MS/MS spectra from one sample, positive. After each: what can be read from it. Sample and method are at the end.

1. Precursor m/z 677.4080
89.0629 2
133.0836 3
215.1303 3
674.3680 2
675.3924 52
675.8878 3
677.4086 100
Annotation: No confident match or formula. tR 5.4 min.

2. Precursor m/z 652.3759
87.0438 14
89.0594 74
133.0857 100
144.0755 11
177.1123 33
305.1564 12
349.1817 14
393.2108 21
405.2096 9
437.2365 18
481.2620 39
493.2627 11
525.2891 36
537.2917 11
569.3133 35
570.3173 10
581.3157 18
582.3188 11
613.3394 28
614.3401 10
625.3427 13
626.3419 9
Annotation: Small ions: 133.0857 C6H13O3+, 89.0594 C4H9O2+, 87.0438 C4H7O2+. Commonly read as 133.0857 (polyethylene glycol unit), 89.0594 (polyethylene glycol unit), though other structures fit. tR 4.2 min.

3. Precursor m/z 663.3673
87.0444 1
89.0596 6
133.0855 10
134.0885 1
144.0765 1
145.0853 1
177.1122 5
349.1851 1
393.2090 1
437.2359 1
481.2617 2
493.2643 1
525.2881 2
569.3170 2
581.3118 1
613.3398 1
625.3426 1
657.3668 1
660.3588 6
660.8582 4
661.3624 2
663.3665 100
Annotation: Small ions: 144.0765 C5H10N3O2+, 133.0855 C6H13O3+, 89.0596 C4H9O2+, 87.0444 C4H7O2+. Commonly read as 133.0855 (polyethylene glycol unit), 89.0596 (polyethylene glycol unit), though other structures fit. tR 4.2 min.

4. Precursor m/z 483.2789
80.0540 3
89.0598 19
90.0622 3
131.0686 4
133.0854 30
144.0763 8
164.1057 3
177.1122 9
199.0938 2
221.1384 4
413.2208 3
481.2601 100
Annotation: Small ions: 144.0763 C5H10N3O2+, 133.0854 C6H13O3+, 89.0598 C4H9O2+. Commonly read as 133.0854 (polyethylene glycol unit), 89.0598 (polyethylene glycol unit), though other structures fit. tR 4.0 min.

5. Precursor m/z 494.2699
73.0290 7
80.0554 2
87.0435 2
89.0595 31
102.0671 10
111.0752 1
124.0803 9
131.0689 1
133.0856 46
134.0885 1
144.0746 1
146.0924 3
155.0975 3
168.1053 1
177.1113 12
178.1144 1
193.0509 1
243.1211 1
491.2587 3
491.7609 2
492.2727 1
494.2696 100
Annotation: Small ions: 146.0924 C5H12N3O2+, 133.0856 C6H13O3+, 89.0595 C4H9O2+. Commonly read as 133.0856 (polyethylene glycol unit), 89.0595 (polyethylene glycol unit), though other structures fit. tR 4.0 min.

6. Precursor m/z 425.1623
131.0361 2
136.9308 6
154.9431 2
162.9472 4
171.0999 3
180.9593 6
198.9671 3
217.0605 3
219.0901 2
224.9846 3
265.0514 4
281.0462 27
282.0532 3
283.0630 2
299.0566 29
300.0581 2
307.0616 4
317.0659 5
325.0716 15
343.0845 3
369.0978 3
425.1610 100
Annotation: Likely metal adduct ion. Estimated probability 0.51. tR 4.5 min.

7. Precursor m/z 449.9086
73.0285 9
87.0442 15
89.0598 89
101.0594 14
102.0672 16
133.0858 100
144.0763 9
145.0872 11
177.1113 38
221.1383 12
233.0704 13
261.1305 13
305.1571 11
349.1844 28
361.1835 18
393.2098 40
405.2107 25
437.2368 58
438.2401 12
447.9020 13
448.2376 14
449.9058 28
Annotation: Small ions: 144.0763 C5H10N3O2+, 133.0858 C6H13O3+, 101.0594 C5H9O2+, 89.0598 C4H9O2+, 87.0442 C4H7O2+, 73.0285 C3H5O2+. Commonly read as 133.0858 (polyethylene glycol unit), 89.0598 (polyethylene glycol unit), though other structures fit. tR 4.2 min.

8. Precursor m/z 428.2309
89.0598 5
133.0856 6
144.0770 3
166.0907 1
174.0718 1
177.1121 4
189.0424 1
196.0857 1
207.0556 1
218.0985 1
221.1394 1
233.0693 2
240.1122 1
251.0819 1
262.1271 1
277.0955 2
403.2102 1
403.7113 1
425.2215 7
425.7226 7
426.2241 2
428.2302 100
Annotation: Small ions: 144.0770 C5H10N3O2+, 133.0856 C6H13O3+, 89.0598 C4H9O2+. Commonly read as 133.0856 (polyethylene glycol unit), 89.0598 (polyethylene glycol unit), though other structures fit. tR 3.8 min.

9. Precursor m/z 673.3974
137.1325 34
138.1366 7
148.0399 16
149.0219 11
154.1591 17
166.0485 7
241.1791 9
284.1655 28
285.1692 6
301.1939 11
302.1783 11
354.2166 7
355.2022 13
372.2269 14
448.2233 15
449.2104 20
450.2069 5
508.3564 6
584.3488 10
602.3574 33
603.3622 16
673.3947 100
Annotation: Best ion formula, uncertain: C39H53N4O6+. Estimated probability 0.64. tR 5.5 min.
Peak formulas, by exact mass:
m/z 137.1325 C10H17+
m/z 148.0399 C8H6NO2+
m/z 154.1591 C10H20N+
m/z 166.0485 C6H6N4O2+•
m/z 241.1791 C14H25O3+
m/z 301.1939 C23H25+
m/z 302.1783 C21H22N2+•
m/z 354.2166 C21H28N3O2+
m/z 355.2022 C21H27N2O3+
m/z 372.2269 C21H30N3O3+
m/z 448.2233 C26H30N3O4+
m/z 508.3564 C36H46NO+
m/z 584.3488 C36H46N3O4+
m/z 602.3574 C36H48N3O5+
m/z 673.3947 precursor

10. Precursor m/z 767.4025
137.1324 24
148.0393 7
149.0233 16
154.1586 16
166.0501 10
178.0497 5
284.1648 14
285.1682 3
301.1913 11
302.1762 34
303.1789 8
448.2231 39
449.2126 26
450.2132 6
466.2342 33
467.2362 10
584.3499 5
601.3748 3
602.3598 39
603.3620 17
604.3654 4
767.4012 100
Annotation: Ion C44H55N4O8+, likely [M+H]+ of C44H54N4O8; structure open. Estimated probability 0.81. tR 5.7 min.
Peak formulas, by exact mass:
m/z 137.1324 C10H17+
m/z 148.0393 C8H6NO2+
m/z 149.0233 C8H5O3+
m/z 154.1586 C10H20N+
m/z 166.0501 C8H8NO3+
m/z 178.0497 C9H8NO3+
m/z 284.1648 C18H22NO2+
m/z 301.1913 C18H25N2O2+
m/z 448.2231 C26H30N3O4+
m/z 767.4012 precursor

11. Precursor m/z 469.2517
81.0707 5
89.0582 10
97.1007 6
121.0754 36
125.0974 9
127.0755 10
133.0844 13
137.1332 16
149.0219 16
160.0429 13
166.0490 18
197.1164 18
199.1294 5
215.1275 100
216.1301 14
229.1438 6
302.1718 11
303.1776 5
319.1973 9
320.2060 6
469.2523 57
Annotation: Small ions: 127.0755 C7H11O2+, 121.0754 C7H9N2+, 97.1007 C7H13+. tR 4.7 min.

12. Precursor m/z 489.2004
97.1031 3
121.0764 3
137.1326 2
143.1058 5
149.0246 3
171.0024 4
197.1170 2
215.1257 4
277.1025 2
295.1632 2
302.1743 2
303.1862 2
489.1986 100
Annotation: Best ion formula, uncertain: C26H30N2NaO6+. A better scan would help confirm this. Estimated probability 0.79. tR 4.9 min.
Peak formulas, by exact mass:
m/z 121.0764 C7H9N2+
m/z 137.1326 C10H17+
m/z 143.1058 C8H15O2+
m/z 197.1170 C11H17O3+
m/z 215.1257 C9H20NaO4+
m/z 302.1743 C18H24NO3+
m/z 303.1862 C21H23N2+
m/z 489.1986 precursor

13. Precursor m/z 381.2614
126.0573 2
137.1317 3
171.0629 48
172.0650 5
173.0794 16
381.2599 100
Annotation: Best ion formula, uncertain: C20H38NaO5+. Estimated probability 0.67. tR 5.8 min.
Peak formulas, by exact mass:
m/z 137.1317 C10H17+
m/z 171.0629 C6H12NaO4+
m/z 381.2599 precursor

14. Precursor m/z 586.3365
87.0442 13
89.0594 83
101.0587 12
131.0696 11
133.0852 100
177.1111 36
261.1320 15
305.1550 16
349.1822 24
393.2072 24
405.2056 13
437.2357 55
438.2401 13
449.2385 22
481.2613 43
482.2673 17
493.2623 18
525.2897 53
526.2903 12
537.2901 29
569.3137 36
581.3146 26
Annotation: Small ions: 89.0594 C4H9O2+, 87.0442 C4H7O2+. Commonly read as 89.0594 (polyethylene glycol unit), though other structures fit. tR 4.1 min.

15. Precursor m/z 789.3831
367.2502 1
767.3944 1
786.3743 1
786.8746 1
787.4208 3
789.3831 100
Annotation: Best ion formula, uncertain: C44H54N4NaO8+. Another ion of the same compound would help confirm this. tR 5.8 min.

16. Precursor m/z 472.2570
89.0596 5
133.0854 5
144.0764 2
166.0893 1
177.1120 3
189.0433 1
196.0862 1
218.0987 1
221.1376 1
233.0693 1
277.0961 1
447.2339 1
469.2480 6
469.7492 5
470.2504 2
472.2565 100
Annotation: Small ions: 144.0764 C5H10N3O2+, 133.0854 C6H13O3+, 89.0596 C4H9O2+. Commonly read as 133.0854 (polyethylene glycol unit), 89.0596 (polyethylene glycol unit), though other structures fit. tR 3.9 min.

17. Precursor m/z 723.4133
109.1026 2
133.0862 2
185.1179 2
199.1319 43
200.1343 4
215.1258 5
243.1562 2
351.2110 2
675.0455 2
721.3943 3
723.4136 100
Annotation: Best ion formula, uncertain: C35H63O15+. A better scan would help confirm this. Estimated probability 0.65. tR 4.9 min.
Peak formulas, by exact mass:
m/z 133.0862 C6H13O3+
m/z 185.1179 C10H17O3+
m/z 199.1319 C11H19O3+
m/z 723.4136 precursor

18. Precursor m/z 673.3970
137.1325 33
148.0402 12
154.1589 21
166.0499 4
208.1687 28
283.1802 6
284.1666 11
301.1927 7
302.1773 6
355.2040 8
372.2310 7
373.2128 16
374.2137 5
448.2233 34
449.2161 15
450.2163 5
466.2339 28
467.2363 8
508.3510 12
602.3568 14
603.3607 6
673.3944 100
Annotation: Best ion formula, uncertain: C39H53N4O6+. Estimated probability 0.59. tR 5.6 min.
Peak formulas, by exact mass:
m/z 137.1325 C10H17+
m/z 154.1589 C10H20N+
m/z 166.0499 C8H8NO3+
m/z 208.1687 C13H22NO+
m/z 283.1802 C18H23N2O+
m/z 302.1773 C21H22N2+•
m/z 372.2310 C26H30NO+
m/z 373.2128 C21H29N2O4+
m/z 448.2233 C26H30N3O4+
m/z 449.2161 C25H29N4O4+
m/z 466.2339 C26H32N3O5+
m/z 508.3510 C31H46N3O3+
m/z 602.3568 C36H48N3O5+
m/z 673.3944 precursor

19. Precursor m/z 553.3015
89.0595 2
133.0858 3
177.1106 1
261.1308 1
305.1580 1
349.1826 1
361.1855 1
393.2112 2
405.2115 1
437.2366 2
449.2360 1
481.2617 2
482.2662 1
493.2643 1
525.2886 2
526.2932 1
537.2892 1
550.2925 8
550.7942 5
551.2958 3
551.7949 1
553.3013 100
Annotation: Small ions: 133.0858 C6H13O3+, 89.0595 C4H9O2+. Commonly read as 133.0858 (polyethylene glycol unit), 89.0595 (polyethylene glycol unit), though other structures fit. tR 4.0 min.

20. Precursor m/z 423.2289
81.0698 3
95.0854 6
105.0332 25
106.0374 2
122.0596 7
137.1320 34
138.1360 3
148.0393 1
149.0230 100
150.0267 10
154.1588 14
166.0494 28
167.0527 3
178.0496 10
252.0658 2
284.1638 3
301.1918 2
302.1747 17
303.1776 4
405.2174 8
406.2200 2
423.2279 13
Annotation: Ion C25H31N2O4+, likely [M+H]+ of C25H30N2O4; structure open. Likely class: Benzene and substituted derivatives. Estimated probability 0.90. tR 5.2 min.
Peak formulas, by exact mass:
m/z 95.0854 C7H11+
m/z 105.0332 C7H5O+
m/z 122.0596 C7H8NO+
m/z 137.1320 C10H17+
m/z 149.0230 C8H5O3+
m/z 154.1588 C10H20N+
m/z 166.0494 C8H8NO3+
m/z 178.0496 C9H8NO3+
m/z 302.1747 C18H24NO3+
m/z 405.2174 C25H29N2O3+
m/z 423.2279 precursor

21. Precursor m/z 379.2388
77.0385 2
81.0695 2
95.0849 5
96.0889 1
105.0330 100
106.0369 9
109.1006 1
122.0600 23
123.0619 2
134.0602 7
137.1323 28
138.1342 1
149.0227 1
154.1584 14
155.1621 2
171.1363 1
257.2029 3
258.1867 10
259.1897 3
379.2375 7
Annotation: Tentatively N-[(5-benzamido-1,3,3-trimethylcyclohexyl)methyl]benzamide, CC1(C)CC(NC(=O)c2ccccc2)CC(C)(CNC(=O)c2ccccc2)C1 (C24H30N2O2, [M+H]+). Likely class: Benzene and substituted derivatives. Estimated probability 0.65. tR 5.7 min.
Peak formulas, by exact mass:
m/z 95.0849 C7H11+
m/z 105.0330 C7H5O+
m/z 122.0600 C7H8NO+
m/z 134.0602 C8H8NO+
m/z 137.1323 C10H17+
m/z 154.1584 C10H20N+
m/z 379.2375 precursor
Possible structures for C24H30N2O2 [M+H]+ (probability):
N-[(5-benzamido-1,3,3-trimethylcyclohexyl)methyl]benzamide, CC1(C)CC(NC(=O)c2ccccc2)CC(C)(CNC(=O)c2ccccc2)C1: 0.65
N-[4-(2-benzamidopropan-2-yl)-1-methylcyclohexyl]benzamide, CC1(NC(=O)c2ccccc2)CCC(C(C)(C)NC(=O)c2ccccc2)CC1: 0.04
none of these: 0.31

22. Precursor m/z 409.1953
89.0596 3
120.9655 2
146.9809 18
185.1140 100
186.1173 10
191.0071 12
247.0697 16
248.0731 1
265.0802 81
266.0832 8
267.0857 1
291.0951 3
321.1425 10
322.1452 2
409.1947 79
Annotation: Tentatively bis[2-(2-butoxyethoxy)ethyl] hydrogen phosphate, CCCCOCCOCCOP(=O)(O)OCCOCCOCCCC (C16H35O8P, [M+Na]+). Estimated probability 0.69. tR 4.4 min.
Peak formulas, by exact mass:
m/z 146.9809 C2H5NaO4P+
m/z 185.1140 C8H18NaO3+
m/z 191.0071 C4H9NaO5P+
m/z 247.0697 C8H17NaO5P+
m/z 265.0802 C8H19NaO6P+
m/z 321.1425 C12H27NaO6P+
m/z 409.1947 precursor
Possible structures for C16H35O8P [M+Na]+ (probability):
bis[2-(2-butoxyethoxy)ethyl] hydrogen phosphate, CCCCOCCOCCOP(=O)(O)OCCOCCOCCCC: 0.69
none of these: 0.31

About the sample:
Source given for the study: Marine Sediment
Instrument: impact
Material: marine reef sediment
Extract: 50% methanol
Method: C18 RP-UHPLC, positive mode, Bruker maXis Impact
Dataset: SEED Sediment Samples Dec 2018
Repository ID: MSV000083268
